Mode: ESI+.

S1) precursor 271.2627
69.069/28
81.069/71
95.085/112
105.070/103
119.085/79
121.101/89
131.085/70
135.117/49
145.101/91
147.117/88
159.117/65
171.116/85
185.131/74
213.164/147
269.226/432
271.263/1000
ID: Ion formula C17H35O2+; adduct and structure open. This scan alone may not settle the call. RT 19.2 min.

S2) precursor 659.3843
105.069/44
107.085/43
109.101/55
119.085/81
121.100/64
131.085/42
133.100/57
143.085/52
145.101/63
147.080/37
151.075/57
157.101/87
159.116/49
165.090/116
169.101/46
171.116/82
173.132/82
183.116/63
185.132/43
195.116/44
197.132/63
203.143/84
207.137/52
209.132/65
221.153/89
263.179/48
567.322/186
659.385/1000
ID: Small ions: 173.132 C13H17+, 171.116 C13H15+, 169.101 C13H13+, 159.116 C12H15+, 157.101 C12H13+, 145.101 C11H13+, 143.085 C11H11+, 133.100 C10H13+, 131.085 C10H11+, 121.100 C9H13+, 119.085 C9H11+, 109.101 C8H13+, 107.085 C8H11+, 105.069 C8H9+. Tentative formulas, best first: C43H51N2O4+ (100% of fragment height). RT 18.4 min.

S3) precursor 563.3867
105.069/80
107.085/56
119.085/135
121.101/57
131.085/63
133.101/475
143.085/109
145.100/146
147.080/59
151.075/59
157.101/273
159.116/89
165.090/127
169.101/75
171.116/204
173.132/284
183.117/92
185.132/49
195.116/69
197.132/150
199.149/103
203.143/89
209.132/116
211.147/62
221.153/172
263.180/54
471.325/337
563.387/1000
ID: C40H51O2+; most likely C40H50O2 as [M+H]+. No structure assigned. Confidence 0.79. RT 18.6 min.
Peak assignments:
- 105.069 = C8H9+
- 107.085 = C8H11+
- 119.085 = C9H11+
- 121.101 = C9H13+
- 131.085 = C10H11+
- 133.101 = C10H13+
- 143.085 = C11H11+
- 145.100 = C11H13+
- 147.080 = C10H11O+
- 151.075 = C9H11O2+
- 157.101 = C12H13+
- 159.116 = C12H15+
- 165.090 = C10H13O2+
- 169.101 = C13H13+
- 171.116 = C13H15+
- 173.132 = C13H17+
- 183.117 = C14H15+
- 185.132 = C14H17+
- 195.116 = C15H15+
- 197.132 = C15H17+
- 199.149 = C15H19+
- 203.143 = C14H19O+
- 209.132 = C16H17+
- 211.147 = C16H19+
- 221.153 = C14H21O2+
- 263.180 = C20H23+
- 471.325 = C33H43O2+
- 563.387 = precursor

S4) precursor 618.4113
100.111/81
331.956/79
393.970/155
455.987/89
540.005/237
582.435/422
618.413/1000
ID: Losses from the precursor: HCl to 582.435. Small ions: 100.111 C6H14N+. RT 18.8 min.

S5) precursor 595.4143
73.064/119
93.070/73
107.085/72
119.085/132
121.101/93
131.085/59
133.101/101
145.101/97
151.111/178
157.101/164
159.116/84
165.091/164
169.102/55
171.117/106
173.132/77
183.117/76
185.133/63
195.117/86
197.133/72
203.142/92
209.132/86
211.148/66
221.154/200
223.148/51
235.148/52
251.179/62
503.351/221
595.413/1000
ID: Tentative formulas, best first: C41H55O3+ (86% of fragment height). If right, neutral C41H54O3, [M+H]+. Assuming C41H55O3+: assigned ions: 503.351 C34H47O3+, 251.179 C19H23+, 235.148 C18H19+, 223.148 C17H19+, 221.154 C14H21O2+, 211.148 C16H19+, 209.132 C16H17+, 203.142 C14H19O+, 197.133 C15H17+, 195.117 C15H15+, 185.133 C14H17+, 183.117 C14H15+, 173.132 C13H17+, 171.117 C13H15+, 169.102 C13H13+, 165.091 C10H13O2+, 159.116 C12H15+, 157.101 C12H13+, 151.111 C10H15O+, 145.101 C11H13+, 133.101 C10H13+, 131.085 C10H11+, 121.101 C9H13+, 119.085 C9H11+, 107.085 C8H11+, 93.070 C7H9+, 73.064 C4H9O+. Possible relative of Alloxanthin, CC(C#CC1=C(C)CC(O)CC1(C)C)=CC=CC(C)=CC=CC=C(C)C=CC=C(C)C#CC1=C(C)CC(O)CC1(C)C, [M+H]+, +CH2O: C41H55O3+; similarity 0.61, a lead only. RT 18.4 min.

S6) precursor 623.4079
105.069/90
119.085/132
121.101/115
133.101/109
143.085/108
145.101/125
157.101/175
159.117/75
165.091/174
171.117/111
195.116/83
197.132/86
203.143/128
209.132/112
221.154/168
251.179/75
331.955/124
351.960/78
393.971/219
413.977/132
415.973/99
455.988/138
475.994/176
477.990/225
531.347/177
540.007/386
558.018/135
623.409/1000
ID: Small ions: 171.117 C13H15+, 159.117 C12H15+, 157.101 C12H13+, 145.101 C11H13+, 143.085 C11H11+, 133.101 C10H13+, 121.101 C9H13+, 119.085 C9H11+, 105.069 C8H9+. RT 18.0 min.

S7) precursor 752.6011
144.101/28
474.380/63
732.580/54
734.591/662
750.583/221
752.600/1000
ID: Losses from the precursor: H2O to 734.591. Tentative formulas, best first: C42H83NNaO8+ (88% of fragment height). If right, neutral C42H83NO8, [M+Na]+. Assuming C42H83NNaO8+: fragment formulas: 734.591 C42H81NNaO7+, 474.380 C26H52NO6+, 144.101 C7H14NO2+. RT 20.1 min.

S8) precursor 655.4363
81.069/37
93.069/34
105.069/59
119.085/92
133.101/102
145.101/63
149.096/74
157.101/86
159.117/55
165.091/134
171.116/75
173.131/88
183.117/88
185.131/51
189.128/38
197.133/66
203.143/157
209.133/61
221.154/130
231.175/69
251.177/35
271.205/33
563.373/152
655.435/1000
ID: Best ion formula, uncertain: C43H59O5+. Confidence 0.58. RT 17.6 min.
Peak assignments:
- 81.069 = C6H9+
- 93.069 = C7H9+
- 105.069 = C8H9+
- 119.085 = C9H11+
- 133.101 = C10H13+
- 145.101 = C11H13+
- 149.096 = C10H13O+
- 157.101 = C12H13+
- 159.117 = C12H15+
- 165.091 = C10H13O2+
- 171.116 = C13H15+
- 183.117 = C14H15+
- 185.131 = C14H17+
- 189.128 = C13H17O+
- 197.133 = C15H17+
- 203.143 = C14H19O+
- 221.154 = C14H21O2+
- 271.205 = C19H27O+
- 563.373 = C36H51O5+
- 655.435 = precursor

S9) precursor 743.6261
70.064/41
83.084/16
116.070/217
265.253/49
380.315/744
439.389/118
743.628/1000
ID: Small ions: 116.070 C5H10NO2+. Tentative formulas, best first: C41H83N4O7+ (81% of fragment height). RT 20.9 min.

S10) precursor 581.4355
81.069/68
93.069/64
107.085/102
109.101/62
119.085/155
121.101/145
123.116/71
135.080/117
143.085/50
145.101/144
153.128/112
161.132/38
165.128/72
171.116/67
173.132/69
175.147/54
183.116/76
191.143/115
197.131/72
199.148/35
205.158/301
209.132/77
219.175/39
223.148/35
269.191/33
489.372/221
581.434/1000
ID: Tentative formulas, best first: C41H57O2+ (96% of fragment height). Assuming C41H57O2+: assigned ions: 489.372 C34H49O2+, 223.148 C17H19+, 209.132 C16H17+, 205.158 C14H21O+, 199.148 C15H19+, 197.131 C15H17+, 191.143 C13H19O+, 183.116 C14H15+, 175.147 C13H19+, 173.132 C13H17+, 171.116 C13H15+, 165.128 C11H17O+, 161.132 C12H17+, 153.128 C10H17O+, 145.101 C11H13+, 143.085 C11H11+, 135.080 C9H11O+, 123.116 C9H15+, 121.101 C9H13+, 119.085 C9H11+, 109.101 C8H13+, 107.085 C8H11+, 93.069 C7H9+, 81.069 C6H9+. RT 19.4 min.

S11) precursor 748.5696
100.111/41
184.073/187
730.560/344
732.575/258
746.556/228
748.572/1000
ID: Losses from the precursor: H2O to 730.560. Tentative formulas, best first: C44H78NO8+ (100% of fragment height); C42H79NNaO8+ (100% of fragment height). If right, neutral C44H77NO8, [M+H]+. Assuming C44H78NO8+: main product ions: 730.560 C44H76NO7+, 100.111 C6H14N+. RT 19.8 min.

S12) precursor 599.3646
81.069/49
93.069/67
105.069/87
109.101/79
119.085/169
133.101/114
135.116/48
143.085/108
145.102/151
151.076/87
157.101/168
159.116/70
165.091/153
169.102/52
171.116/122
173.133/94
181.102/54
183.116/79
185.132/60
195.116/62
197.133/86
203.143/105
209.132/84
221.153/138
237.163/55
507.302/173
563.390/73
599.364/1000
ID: Small ions: 173.133 C13H17+, 171.116 C13H15+, 169.102 C13H13+, 159.116 C12H15+, 157.101 C12H13+, 145.102 C11H13+, 143.085 C11H11+, 135.116 C10H15+, 133.101 C10H13+, 119.085 C9H11+, 109.101 C8H13+, 105.069 C8H9+, 93.069 C7H9+. Tentative formulas, best first: C29H51N4O9+ (91% of fragment height). RT 19.1 min.

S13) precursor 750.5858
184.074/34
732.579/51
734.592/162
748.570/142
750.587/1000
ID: Best ion formula, uncertain: C44H80NO8+. RT 20.2 min.

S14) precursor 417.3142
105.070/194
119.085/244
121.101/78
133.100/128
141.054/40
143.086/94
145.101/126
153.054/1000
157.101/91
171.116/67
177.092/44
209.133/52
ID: Small ions: 157.101 C12H13+, 153.054 C8H9O3+, 145.101 C11H13+, 133.100 C10H13+, 121.101 C9H13+, 119.085 C9H11+, 105.070 C8H9+. Tentative formulas, best first: C22H45N2O3S+ (82% of fragment height). RT 20.3 min.

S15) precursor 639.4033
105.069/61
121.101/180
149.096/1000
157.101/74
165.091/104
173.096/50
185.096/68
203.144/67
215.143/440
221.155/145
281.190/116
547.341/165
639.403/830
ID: Best ion formula, uncertain: C42H55O5+. Confidence 0.58. RT 17.9 min.
Peak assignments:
- 105.069 = C8H9+
- 121.101 = C9H13+
- 149.096 = C10H13O+
- 157.101 = C12H13+
- 165.091 = C10H13O2+
- 173.096 = C12H13O+
- 185.096 = C13H13O+
- 203.144 = C14H19O+
- 215.143 = C15H19O+
- 281.190 = C20H25O+
- 547.341 = C35H47O5+
- 639.403 = precursor

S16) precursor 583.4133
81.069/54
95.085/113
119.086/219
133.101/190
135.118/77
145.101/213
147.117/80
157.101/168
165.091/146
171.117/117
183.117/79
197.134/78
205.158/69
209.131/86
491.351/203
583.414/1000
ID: Best ion formula, uncertain: C40H55O3+. Confidence 0.75. RT 17.0 min.
Candidates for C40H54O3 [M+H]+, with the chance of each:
- 0.19 fritschiellaxanthin, CC(C=CC=C(C)C=CC1=C(C)C(=O)C(O)CC1(C)C)=CC=CC=C(C)C=CC=C(C)C=CC1C(C)=CC(O)CC1(C)C
- 0.15 CC(C#CC1=C(C)CCCC1(C)C)=CC=CC(C)=CC=CC=C(C)C=CC=C(C)C=CC12OC1(C)CC(O)(O)CC2(C)C
- 0.04 C=C1CC(O)CC(C)(C)C1(O)CC(=O)C(C)=CC=CC(C)=CC=CC=C(C)C=CC=C(C)C=CC1C(C)=C=CCC1(C)C
- 0.62 other
Peak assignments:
- 81.069 = C6H9+
- 95.085 = C7H11+
- 119.086 = C9H11+
- 133.101 = C10H13+
- 135.118 = C10H15+
- 145.101 = C11H13+
- 147.117 = C11H15+
- 157.101 = C12H13+
- 165.091 = C10H13O2+
- 171.117 = C13H15+
- 183.117 = C14H15+
- 205.158 = C14H21O+
- 491.351 = C33H47O3+
- 583.414 = precursor

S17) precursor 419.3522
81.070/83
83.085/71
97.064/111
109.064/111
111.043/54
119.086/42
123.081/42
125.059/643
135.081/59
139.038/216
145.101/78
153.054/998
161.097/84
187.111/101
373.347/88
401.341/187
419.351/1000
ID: Best ion formula, uncertain: C27H47O3+. Confidence 0.86. RT 17.2 min.
Peak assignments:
- 81.070 = C6H9+
- 83.085 = C6H11+
- 97.064 = C6H9O+
- 109.064 = C7H9O+
- 111.043 = C6H7O2+
- 119.086 = C9H11+
- 123.081 = C8H11O+
- 125.059 = C7H9O2+
- 135.081 = C9H11O+
- 139.038 = C7H7O3+
- 145.101 = C11H13+
- 153.054 = C8H9O3+
- 187.111 = C13H15O+
- 373.347 = C26H45O+
- 401.341 = C27H45O2+
- 419.351 = precursor

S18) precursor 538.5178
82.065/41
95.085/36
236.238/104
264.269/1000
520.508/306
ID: C34H68NO3+; most likely C34H67NO3 as [M+H]+. No structure assigned. Likely class: Sphingolipids. Confidence 0.81. RT 22.4 min.
Peak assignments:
- 82.065 = C5H8N+
- 236.238 = C16H30N+
- 264.269 = C18H34N+
- 520.508 = C34H66NO2+

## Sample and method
Source: Lobophora
Instrument: impact II
Preparation in this study: Organic extracts (MeOH; BuOH and EtOAc fractions of Dichothrix) analyzed by LC-MS/MS on a Bruker impact II.
Data set: Sea Urchin Feeding studies
